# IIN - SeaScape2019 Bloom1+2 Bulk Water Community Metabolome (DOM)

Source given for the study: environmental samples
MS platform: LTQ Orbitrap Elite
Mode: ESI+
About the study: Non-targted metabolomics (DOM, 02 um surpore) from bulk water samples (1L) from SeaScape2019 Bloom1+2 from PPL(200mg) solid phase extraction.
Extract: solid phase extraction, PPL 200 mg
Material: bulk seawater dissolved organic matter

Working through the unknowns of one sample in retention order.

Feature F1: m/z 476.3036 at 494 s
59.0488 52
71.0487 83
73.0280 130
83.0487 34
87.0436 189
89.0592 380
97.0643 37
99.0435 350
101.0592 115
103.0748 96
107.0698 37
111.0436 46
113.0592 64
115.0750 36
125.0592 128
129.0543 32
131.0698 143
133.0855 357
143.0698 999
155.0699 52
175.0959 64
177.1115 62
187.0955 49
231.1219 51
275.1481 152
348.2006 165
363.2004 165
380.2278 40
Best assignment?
C20H46NO11+; most likely C20H42O11 as [M+NH4]+. No structure assigned.
Ranked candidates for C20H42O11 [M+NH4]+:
decaethylene glycol, OCCOCCOCCOCCOCCOCCOCCOCCOCCOCCO 12%
none of these 88%
Assigned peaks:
59.0488 C3H7O+
71.0487 C4H7O+
73.0280 C3H5O2+
87.0436 C4H7O2+
89.0592 C4H9O2+
99.0435 C5H7O2+
101.0592 C5H9O2+
103.0748 C5H11O2+
111.0436 C6H7O2+
113.0592 C6H9O2+
125.0592 C7H9O2+
131.0698 C6H11O3+
133.0855 C6H13O3+
143.0698 C7H11O3+
155.0699 C8H11O3+
175.0959 C8H15O4+
177.1115 C8H17O4+
187.0955 C9H15O4+
231.1219 C11H19O5+
363.2004 C17H31O8+

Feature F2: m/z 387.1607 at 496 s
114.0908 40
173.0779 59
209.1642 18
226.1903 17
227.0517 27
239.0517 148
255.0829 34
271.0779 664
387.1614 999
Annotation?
Best ion formula, uncertain: C16H28NaO9+. Another ion of the same compound would help confirm this.
Assigned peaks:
173.0779 C6H14NaO4+
227.0517 C8H12NaO6+
239.0517 C9H12NaO6+
255.0829 C10H16NaO6+
271.0779 C10H16NaO7+
387.1614 C16H28NaO9+ precursor

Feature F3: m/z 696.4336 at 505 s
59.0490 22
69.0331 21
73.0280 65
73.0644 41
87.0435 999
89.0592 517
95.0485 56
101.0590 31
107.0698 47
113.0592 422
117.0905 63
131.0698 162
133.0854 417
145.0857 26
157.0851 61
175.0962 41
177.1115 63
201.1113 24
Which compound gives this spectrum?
[M+NH4]+ of C30H62O16; best candidate, uncertain: HO-PEG15-OH, OCCOCCOCCOCCOCCOCCOCCOCCOCCOCCOCCOCCOCCOCCOCCO.
Ranked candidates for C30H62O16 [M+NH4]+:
HO-PEG15-OH, OCCOCCOCCOCCOCCOCCOCCOCCOCCOCCOCCOCCOCCOCCOCCO 54%
COC(COCCOCCOCCOCCOCCOCCOCCOCCOCCOCCOCCOCCOCCO)OC (in silico) 3%
none of these 43%
Assigned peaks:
73.0280 C3H5O2+
73.0644 C4H9O+
87.0435 C4H7O2+
89.0592 C4H9O2+
95.0485 C6H7O+
107.0698 C4H11O3+
113.0592 C6H9O2+
117.0905 C6H13O2+
131.0698 C6H11O3+
133.0854 C6H13O3+
157.0851 C8H13O3+
175.0962 C8H15O4+
177.1115 C8H17O4+

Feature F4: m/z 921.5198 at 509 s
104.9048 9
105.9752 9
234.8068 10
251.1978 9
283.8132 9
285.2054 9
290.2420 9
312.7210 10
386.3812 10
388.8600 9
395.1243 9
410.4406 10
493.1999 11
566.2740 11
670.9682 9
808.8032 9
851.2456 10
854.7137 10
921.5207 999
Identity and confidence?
Best ion formula, uncertain: C40H82NaO21+. Another ion of the same compound would help confirm this.

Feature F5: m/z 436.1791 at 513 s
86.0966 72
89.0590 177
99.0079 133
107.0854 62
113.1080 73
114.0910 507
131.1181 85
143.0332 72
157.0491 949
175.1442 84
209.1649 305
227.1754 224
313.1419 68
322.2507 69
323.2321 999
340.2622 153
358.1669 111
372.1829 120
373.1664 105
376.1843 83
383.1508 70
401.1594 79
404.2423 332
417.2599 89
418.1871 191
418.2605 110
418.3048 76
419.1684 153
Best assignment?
Ion formula C18H30NO11+; adduct and structure open. A better scan would help confirm this.

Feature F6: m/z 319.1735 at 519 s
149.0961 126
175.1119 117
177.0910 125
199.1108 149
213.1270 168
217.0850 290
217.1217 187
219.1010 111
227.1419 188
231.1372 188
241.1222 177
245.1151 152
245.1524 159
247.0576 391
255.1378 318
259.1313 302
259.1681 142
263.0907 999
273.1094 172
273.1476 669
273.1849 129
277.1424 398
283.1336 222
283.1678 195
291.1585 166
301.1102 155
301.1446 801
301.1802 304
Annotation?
Best ion formula, uncertain: C15H27O7+. Another ion of the same compound would help confirm this.

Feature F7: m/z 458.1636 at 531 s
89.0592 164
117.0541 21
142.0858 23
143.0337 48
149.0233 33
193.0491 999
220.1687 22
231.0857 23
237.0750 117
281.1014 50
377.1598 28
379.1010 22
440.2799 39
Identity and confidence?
C20H28NO11+; most likely C20H24O11 as [M+NH4]+. No structure assigned.
Assigned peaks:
89.0592 C4H9O2+
143.0337 C6H7O4+
193.0491 C10H9O4+
237.0750 C12H13O5+
281.1014 C14H17O6+

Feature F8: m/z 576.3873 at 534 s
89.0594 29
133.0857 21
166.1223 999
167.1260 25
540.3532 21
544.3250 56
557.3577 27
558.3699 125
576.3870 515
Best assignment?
Small ions: 166.1223 C10H16NO+. Tentative formulas, best first: C33H54NO7+, score 0.27.

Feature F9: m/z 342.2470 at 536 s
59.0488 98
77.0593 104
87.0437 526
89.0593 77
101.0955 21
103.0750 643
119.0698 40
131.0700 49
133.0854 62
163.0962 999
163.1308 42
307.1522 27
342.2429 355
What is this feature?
Small ions: 133.0854 C6H13O3+, 103.0750 C5H11O2+, 89.0593 C4H9O2+, 87.0437 C4H7O2+, 77.0593 C3H9O2+, 59.0488 C3H7O+.

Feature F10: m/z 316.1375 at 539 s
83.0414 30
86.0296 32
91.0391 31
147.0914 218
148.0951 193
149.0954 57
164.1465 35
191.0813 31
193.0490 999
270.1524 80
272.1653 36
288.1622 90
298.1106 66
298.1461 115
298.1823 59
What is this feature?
Ion formula C14H22NO7+; adduct and structure open. A better scan would help confirm this.

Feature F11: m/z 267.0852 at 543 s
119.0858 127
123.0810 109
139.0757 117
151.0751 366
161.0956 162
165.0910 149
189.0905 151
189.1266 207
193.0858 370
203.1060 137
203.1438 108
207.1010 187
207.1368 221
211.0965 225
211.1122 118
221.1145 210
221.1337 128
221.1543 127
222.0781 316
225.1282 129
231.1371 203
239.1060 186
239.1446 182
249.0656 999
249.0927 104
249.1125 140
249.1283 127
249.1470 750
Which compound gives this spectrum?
Precursor loses C2H2O3 to 193.0858. Small ions: 165.0910 C10H13O2+, 151.0751 C9H11O2+.

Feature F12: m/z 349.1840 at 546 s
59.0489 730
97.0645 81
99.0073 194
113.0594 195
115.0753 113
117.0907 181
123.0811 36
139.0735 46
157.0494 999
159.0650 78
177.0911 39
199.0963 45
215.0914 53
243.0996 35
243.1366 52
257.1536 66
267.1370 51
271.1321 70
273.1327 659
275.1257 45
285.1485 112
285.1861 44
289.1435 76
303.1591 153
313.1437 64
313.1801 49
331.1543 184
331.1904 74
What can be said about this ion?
C16H29O8+; most likely C16H28O8 as [M+H]+. No structure assigned.
Assigned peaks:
59.0489 C3H7O+
97.0645 C6H9O+
99.0073 C4H3O3+
113.0594 C6H9O2+
115.0753 C6H11O2+
117.0907 C6H13O2+
157.0494 C7H9O4+
159.0650 C7H11O4+
199.0963 C10H15O4+
215.0914 C10H15O5+
273.1327 C13H21O6+ (C3H8O2 lost)

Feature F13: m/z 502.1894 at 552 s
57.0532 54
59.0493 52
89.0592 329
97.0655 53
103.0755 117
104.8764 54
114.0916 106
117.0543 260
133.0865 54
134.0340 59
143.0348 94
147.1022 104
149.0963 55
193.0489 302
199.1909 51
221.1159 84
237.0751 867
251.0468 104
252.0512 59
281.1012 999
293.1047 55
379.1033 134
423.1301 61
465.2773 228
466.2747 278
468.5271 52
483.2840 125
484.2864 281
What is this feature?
C22H32NO12+; most likely C22H28O12 as [M+NH4]+. No structure assigned.
Assigned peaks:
59.0493 C3H7O+
89.0592 C4H9O2+
103.0755 C5H11O2+
117.0543 C5H9O3+
149.0963 C10H13O+
193.0489 C10H9O4+
221.1159 C13H17O3+
237.0751 C12H13O5+
281.1012 C14H17O6+

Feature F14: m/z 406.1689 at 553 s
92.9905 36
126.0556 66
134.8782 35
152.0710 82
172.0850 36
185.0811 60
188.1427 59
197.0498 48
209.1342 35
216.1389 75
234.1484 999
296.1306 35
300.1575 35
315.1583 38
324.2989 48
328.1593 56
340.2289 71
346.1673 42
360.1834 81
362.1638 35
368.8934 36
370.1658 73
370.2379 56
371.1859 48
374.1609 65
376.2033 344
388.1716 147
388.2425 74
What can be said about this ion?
Best ion formula, uncertain: C17H28NO10+.
Assigned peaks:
152.0710 C8H10NO2+
185.0811 C9H13O4+
188.1427 C13H18N+
234.1484 C14H20NO2+

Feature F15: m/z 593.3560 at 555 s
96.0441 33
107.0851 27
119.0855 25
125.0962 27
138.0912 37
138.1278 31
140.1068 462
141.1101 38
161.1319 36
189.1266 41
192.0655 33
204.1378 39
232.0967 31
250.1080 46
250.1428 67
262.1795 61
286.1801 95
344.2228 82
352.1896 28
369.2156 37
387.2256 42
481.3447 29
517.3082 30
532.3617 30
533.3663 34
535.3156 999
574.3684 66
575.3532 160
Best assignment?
Small ions: 140.1068 C8H14NO+. Tentative formulas, best first: C35H49N2O6+, score 0.19.

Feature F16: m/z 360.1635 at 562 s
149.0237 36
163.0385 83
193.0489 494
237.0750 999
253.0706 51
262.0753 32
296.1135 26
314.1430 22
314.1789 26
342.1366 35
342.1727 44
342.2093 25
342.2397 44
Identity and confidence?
C16H26NO8+; most likely C16H22O8 as [M+NH4]+. No structure assigned.

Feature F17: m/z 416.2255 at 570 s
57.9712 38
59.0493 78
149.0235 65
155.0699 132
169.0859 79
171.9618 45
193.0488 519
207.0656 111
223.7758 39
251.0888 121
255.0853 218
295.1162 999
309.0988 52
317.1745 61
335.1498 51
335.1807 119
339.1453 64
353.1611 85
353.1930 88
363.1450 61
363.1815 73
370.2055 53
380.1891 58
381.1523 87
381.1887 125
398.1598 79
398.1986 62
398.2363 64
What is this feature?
C20H34NO8+; most likely C20H30O8 as [M+NH4]+. No structure assigned.

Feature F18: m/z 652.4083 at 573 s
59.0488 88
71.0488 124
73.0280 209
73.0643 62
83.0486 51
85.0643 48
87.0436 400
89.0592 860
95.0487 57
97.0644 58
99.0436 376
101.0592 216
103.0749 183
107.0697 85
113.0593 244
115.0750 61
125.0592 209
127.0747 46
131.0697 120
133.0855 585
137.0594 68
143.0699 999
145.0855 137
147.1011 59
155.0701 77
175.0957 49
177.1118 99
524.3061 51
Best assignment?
Tentatively HO-PEG14-OH, OCCOCCOCCOCCOCCOCCOCCOCCOCCOCCOCCOCCOCCOCCO or a related isomer (C28H58O15, [M+NH4]+).
Assigned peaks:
59.0488 C3H7O+
71.0488 C4H7O+
73.0280 C3H5O2+
73.0643 C4H9O+
83.0486 C5H7O+
85.0643 C5H9O+
87.0436 C4H7O2+
89.0592 C4H9O2+
95.0487 C6H7O+
97.0644 C6H9O+
99.0436 C5H7O2+
101.0592 C5H9O2+
103.0749 C5H11O2+
107.0697 C4H11O3+
113.0593 C6H9O2+
115.0750 C6H11O2+
125.0592 C7H9O2+
127.0747 C7H11O2+
131.0697 C6H11O3+
133.0855 C6H13O3+
137.0594 C8H9O2+
143.0699 C7H11O3+
145.0855 C7H13O3+
147.1011 C7H15O3+
155.0701 C8H11O3+
175.0957 C8H15O4+
177.1118 C8H17O4+

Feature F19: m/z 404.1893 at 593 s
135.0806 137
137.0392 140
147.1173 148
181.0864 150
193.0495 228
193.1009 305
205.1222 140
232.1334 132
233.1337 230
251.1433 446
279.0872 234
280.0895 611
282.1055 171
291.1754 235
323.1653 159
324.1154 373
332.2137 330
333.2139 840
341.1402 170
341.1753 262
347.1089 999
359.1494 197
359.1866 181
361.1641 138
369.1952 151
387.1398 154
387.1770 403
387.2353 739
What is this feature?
No annotation.
